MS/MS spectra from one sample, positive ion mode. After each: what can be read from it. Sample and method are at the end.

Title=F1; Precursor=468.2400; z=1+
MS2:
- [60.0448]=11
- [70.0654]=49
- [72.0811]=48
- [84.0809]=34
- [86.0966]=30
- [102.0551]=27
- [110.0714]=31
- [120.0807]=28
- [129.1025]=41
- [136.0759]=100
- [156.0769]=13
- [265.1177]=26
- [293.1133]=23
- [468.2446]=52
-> Low-mass fragments fit 156.0769 C6H10N3O2+, 136.0759 C8H10NO+, 120.0807 C8H10N+, 110.0714 C5H8N3+, 102.0551 C4H8NO2+, 86.0966 C5H12N+, 84.0809 C5H10N+, 72.0811 C4H10N+, 70.0654 C4H8N+, 60.0448 C2H6NO+. No confident formula. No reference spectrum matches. RT = 1.5 min

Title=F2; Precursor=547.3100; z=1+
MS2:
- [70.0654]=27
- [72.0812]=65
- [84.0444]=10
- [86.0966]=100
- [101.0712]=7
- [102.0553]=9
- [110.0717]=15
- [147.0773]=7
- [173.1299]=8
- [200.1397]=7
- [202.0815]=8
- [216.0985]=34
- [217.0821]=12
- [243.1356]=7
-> Tentative composition C23H43N6O9+. Another ion of the same compound would help confirm this. RT = 1.5 min.
Fragment ions: 70.0654 = C4H8N+; 72.0812 = C4H10N+; 84.0444 = C4H6NO+; 86.0966 = C5H12N+; 101.0712 = C4H9N2O+; 102.0553 = C4H8NO2+; 110.0717 = C5H8N3+; 147.0773 = C5H11N2O3+; 200.1397 = C9H18N3O2+; 216.0985 = C8H14N3O4+; 217.0821 = C8H13N2O5+; 243.1356 = C12H15N6+

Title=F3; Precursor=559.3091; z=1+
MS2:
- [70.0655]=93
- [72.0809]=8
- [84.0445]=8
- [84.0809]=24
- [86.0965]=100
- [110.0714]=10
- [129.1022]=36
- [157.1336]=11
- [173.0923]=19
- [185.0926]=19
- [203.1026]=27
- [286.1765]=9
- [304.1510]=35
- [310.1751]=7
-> Tentative composition C24H43N6O9+. RT = 1.5 min.
Fragment ions: 70.0655 = C4H8N+; 72.0809 = C4H10N+; 84.0445 = C4H6NO+; 84.0809 = C5H10N+; 86.0965 = C5H12N+; 110.0714 = C5H8N3+; 157.1336 = C8H17N2O+; 173.0923 = C7H13N2O3+; 185.0926 = C8H13N2O3+; 203.1026 = C8H15N2O4+; 286.1765 = C13H24N3O4+; 304.1510 = C12H22N3O6+

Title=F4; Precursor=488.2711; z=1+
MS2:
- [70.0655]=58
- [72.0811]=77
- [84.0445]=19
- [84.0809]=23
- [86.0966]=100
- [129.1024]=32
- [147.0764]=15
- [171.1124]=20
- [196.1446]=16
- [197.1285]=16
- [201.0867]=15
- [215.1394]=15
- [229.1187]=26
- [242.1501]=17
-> Tentative composition C21H38N5O8+. RT = 1.5 min.
Fragment ions: 70.0655 = C4H8N+; 72.0811 = C4H10N+; 84.0445 = C4H6NO+; 84.0809 = C5H10N+; 86.0966 = C5H12N+; 147.0764 = C5H11N2O3+; 171.1124 = C8H15N2O2+; 196.1446 = C10H18N3O+; 197.1285 = C10H17N2O2+; 201.0867 = C8H13N2O4+; 215.1394 = C10H19N2O3+; 229.1187 = C10H17N2O4+; 242.1501 = C11H20N3O3+

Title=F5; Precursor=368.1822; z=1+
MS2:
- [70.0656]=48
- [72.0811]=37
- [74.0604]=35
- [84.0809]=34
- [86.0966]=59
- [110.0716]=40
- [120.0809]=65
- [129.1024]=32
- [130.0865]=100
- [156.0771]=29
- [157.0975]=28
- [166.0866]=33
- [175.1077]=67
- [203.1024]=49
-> [M+H]+ of C17H25N3O6; a weak lead is Thr-Thr-Phe, CC(O)C(N)C(=O)NC(C(=O)NC(Cc1ccccc1)C(=O)O)C(C)O or something close to it. RT = 1.4 min.
Chance of each structure for C17H25N3O6 [M+H]+: Thr-Thr-Phe, CC(O)C(N)C(=O)NC(C(=O)NC(Cc1ccccc1)C(=O)O)C(C)O, p=0.67; none of these, p=0.33
Fragment ions: 70.0656 = C4H8N+; 72.0811 = C4H10N+; 74.0604 = C3H8NO+; 84.0809 = C5H10N+; 86.0966 = C5H12N+; 110.0716 = C5H8N3+; 120.0809 = C8H10N+; 130.0865 = C6H12NO2+; 156.0771 = C6H10N3O2+; 157.0975 = C7H13N2O2+; 166.0866 = C9H12NO2+; 175.1077 = C7H15N2O3+ (C10H11NO3 lost); 203.1024 = C8H15N2O4+ (C9H11NO2 lost)

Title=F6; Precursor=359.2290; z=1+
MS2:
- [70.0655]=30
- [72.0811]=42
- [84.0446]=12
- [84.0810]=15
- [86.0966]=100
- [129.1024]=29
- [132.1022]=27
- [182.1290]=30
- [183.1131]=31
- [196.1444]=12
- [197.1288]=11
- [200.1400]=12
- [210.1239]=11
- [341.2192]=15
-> [M+H]+ of C16H30N4O5; a weak lead is Gln-Val-Leu, CC(C)CC(NC(=O)C(NC(=O)C(N)CCC(N)=O)C(C)C)C(=O)O or something close to it. RT = 1.6 min.
Chance of each structure for C16H30N4O5 [M+H]+: Gln-Val-Leu, CC(C)CC(NC(=O)C(NC(=O)C(N)CCC(N)=O)C(C)C)C(=O)O, p=0.18; Gln-Val-Ile, CCC(C)C(NC(=O)C(NC(=O)C(N)CCC(N)=O)C(C)C)C(=O)O, p=0.10; Gln-Leu-Val, CC(C)CC(NC(=O)C(N)CCC(N)=O)C(=O)NC(C(=O)O)C(C)C, p=0.05; none of these, p=0.67
Fragment ions: 70.0655 = C4H8N+; 72.0811 = C4H10N+; 84.0446 = C4H6NO+; 84.0810 = C5H10N+; 86.0966 = C5H12N+; 132.1022 = C6H14NO2+; 182.1290 = C9H16N3O+ (C7H15NO4 lost); 183.1131 = C9H15N2O2+ (C7H16N2O3 lost); 196.1444 = C10H18N3O+ (C6H13NO4 lost); 197.1288 = C10H17N2O2+ (C6H14N2O3 lost); 200.1400 = C9H18N3O2+ (C7H13NO3 lost); 210.1239 = C10H16N3O2+ (C6H15NO3 lost); 341.2192 = C16H29N4O4+ (H2O lost)

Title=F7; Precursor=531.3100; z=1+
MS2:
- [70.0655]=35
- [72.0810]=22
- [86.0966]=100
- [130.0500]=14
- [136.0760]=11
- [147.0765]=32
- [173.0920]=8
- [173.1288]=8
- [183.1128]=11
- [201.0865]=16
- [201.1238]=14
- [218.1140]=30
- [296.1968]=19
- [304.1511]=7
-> Tentative composition C26H47N2O7S+. This spectrum alone may not be enough to confirm it. RT = 1.5 min.
Chance of each structure for C26H43NO7S [M+NH4]+: CC(CCC(=O)NCCS(=O)(=O)O)C1CCC2C3C(=O)C(O)C4CC(O)CCC4(C)C3CCC12C (in silico), p=0.07; 7-oxo-taurodeoxycholate, CC(CCC(=O)NCCS(=O)(=O)O)C1CCC2C3C(=O)CC4CC(O)CCC4(C)C3CC(O)C12C, p=0.05; none of these, p=0.88
Fragment ions: 70.0655 = C4H8N+; 72.0810 = C4H10N+; 86.0966 = C5H12N+; 130.0500 = C5H8NO3+; 136.0760 = C8H10NO+; 147.0765 = C5H11N2O3+; 173.0920 = C7H13N2O3+; 173.1288 = C8H17N2O2+; 183.1128 = C9H15N2O2+; 201.0865 = C8H13N2O4+; 201.1238 = C9H17N2O3+

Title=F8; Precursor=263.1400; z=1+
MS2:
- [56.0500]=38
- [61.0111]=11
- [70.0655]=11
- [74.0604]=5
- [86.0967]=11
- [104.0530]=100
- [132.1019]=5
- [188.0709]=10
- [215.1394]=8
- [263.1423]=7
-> Ion formula C14H19N2O3+; adduct and structure open. This scan alone may not settle the call. Some main peaks are unassigned, so the spectrum may be mixed. RT = 1.6 min

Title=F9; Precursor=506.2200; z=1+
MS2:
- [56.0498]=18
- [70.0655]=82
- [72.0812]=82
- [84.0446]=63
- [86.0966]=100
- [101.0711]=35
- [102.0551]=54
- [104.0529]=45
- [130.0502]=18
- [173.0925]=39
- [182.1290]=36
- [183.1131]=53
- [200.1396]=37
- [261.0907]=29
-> Low-mass fragments fit 173.0925 C7H13N2O3+, 130.0502 C5H8NO3+, 102.0551 C4H8NO2+, 101.0711 C4H9N2O+, 86.0966 C5H12N+, 84.0446 C4H6NO+, 72.0812 C4H10N+, 70.0655 C4H8N+, 56.0498 C3H6N+. No confident formula. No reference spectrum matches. RT = 1.5 min

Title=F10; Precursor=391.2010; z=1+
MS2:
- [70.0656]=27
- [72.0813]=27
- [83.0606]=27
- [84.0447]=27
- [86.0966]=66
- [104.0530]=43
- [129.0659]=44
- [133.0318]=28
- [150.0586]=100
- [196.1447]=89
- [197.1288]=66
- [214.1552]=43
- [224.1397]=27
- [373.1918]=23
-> [M+H]+ of C16H30N4O5S; a weak lead is Gln-Leu-Met, CSCCC(NC(=O)C(CC(C)C)NC(=O)C(N)CCC(N)=O)C(=O)O or something close to it. RT = 1.6 min.
Chance of each structure for C16H30N4O5S [M+H]+: Gln-Leu-Met, CSCCC(NC(=O)C(CC(C)C)NC(=O)C(N)CCC(N)=O)C(=O)O, p=0.18; Gln-Ile-Met, CCC(C)C(NC(=O)C(N)CCC(N)=O)C(=O)NC(CCSC)C(=O)O, p=0.14; none of these, p=0.68
Fragment ions: 70.0656 = C4H8N+; 72.0813 = C4H10N+; 83.0606 = C4H7N2+; 84.0447 = C4H6NO+; 86.0966 = C5H12N+; 104.0530 = C4H10NS+; 129.0659 = C5H9N2O2+; 133.0318 = C5H9O2S+; 150.0586 = C5H12NO2S+; 196.1447 = C10H18N3O+ (C6H13NO4S lost); 197.1288 = C10H17N2O2+ (C6H14N2O3S lost); 214.1552 = C10H20N3O2+ (C6H11NO3S lost); 224.1397 = C11H18N3O2+ (C5H13NO3S lost); 373.1918 = C16H29N4O4S+ (H2O lost)

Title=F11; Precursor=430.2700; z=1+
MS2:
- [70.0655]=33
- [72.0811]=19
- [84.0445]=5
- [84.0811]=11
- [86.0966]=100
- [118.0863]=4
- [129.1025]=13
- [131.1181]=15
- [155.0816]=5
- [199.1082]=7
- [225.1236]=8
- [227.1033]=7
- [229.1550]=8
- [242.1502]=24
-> Candidate ion formulas, none certain: C24H36N3O4+, score 0.61. If right, neutral C24H35N3O4, [M+H]+. Assuming C24H36N3O4+: fragment formulas: 242.1502 C11H20N3O3+, 229.1550 C11H21N2O3+, 227.1033 C10H15N2O4+, 225.1236 C11H17N2O3+, 199.1082 C9H15N2O3+, 155.0816 C7H11N2O2+, 131.1181 C6H15N2O+, 118.0863 C5H12NO2+, 86.0966 C5H12N+, 84.0811 C5H10N+, 84.0445 C4H6NO+, 72.0811 C4H10N+, 70.0655 C4H8N+. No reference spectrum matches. RT = 1.6 min

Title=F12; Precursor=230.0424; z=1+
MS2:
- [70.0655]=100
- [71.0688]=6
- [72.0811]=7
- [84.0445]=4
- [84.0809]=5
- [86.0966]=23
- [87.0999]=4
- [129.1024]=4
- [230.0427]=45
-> Likely iron adduct ion: FeC9H18OS+. This scan alone may not settle the call. RT = 1.5 min

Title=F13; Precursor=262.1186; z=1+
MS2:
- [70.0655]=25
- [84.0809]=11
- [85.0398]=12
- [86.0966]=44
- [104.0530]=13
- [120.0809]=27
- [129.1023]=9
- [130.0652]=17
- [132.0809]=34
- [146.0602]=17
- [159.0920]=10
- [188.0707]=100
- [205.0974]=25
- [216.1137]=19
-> Likely Glycyl-tryptophan, NCC(=O)NC(Cc1c[nH]c2ccccc12)C(=O)O or a close isomer (C13H15N3O3, [M+H]+). RT = 1.4 min.
Chance of each structure for C13H15N3O3 [M+H]+: Glycyl-tryptophan, NCC(=O)NC(Cc1c[nH]c2ccccc12)C(=O)O, p=0.74; none of these, p=0.26
Fragment ions: 70.0655 = C4H8N+ (C9H8N2O3 lost); 84.0809 = C5H10N+ (C8H6N2O3 lost); 85.0398 = C3H5N2O+ (C10H11NO2 lost); 86.0966 = C5H12N+ (C8H4N2O3 lost); 120.0809 = C8H10N+ (C5H6N2O3 lost); 130.0652 = C9H8N+ (C4H8N2O3 lost); 132.0809 = C9H10N+ (C4H6N2O3 lost); 146.0602 = C9H8NO+ (C4H8N2O2 lost); 159.0920 = C10H11N2+ (C3H5NO3 lost); 188.0707 = C11H10NO2+ (C2H6N2O lost); 205.0974 = C11H13N2O2+ (C2H3NO lost); 216.1137 = C12H14N3O+ (CH2O2 lost)

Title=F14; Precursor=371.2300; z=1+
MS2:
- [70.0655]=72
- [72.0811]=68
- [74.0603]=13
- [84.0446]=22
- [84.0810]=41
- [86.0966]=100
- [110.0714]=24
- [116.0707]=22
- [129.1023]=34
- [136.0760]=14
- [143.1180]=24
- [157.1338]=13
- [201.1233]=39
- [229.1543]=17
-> C17H31N4O5+; most likely C17H30N4O5 as [M+H]+. No structure assigned. This scan alone may not settle the call. RT = 1.4 min.
Fragment ions: 70.0655 = C4H8N+; 72.0811 = C4H10N+; 74.0603 = C3H8NO+; 84.0446 = C4H6NO+; 84.0810 = C5H10N+; 86.0966 = C5H12N+; 110.0714 = C5H8N3+; 116.0707 = C5H10NO2+; 136.0760 = C8H10NO+; 143.1180 = C7H15N2O+; 157.1338 = C8H17N2O+; 201.1233 = C9H17N2O3+ (C8H14N2O2 lost); 229.1543 = C11H21N2O3+ (C6H10N2O2 lost)

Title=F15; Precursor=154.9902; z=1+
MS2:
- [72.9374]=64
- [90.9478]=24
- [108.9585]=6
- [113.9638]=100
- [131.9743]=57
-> Likely inorganic or metal-containing ion. RT = 1.4 min

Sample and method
Species: Mus musculus
Instrument: Q Exactive
Preparation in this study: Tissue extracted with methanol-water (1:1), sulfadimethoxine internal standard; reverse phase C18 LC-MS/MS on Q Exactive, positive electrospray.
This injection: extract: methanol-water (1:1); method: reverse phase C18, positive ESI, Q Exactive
Data set: ABX 3D Mouse Plates 1-16
Tags: 3DMouse
Repository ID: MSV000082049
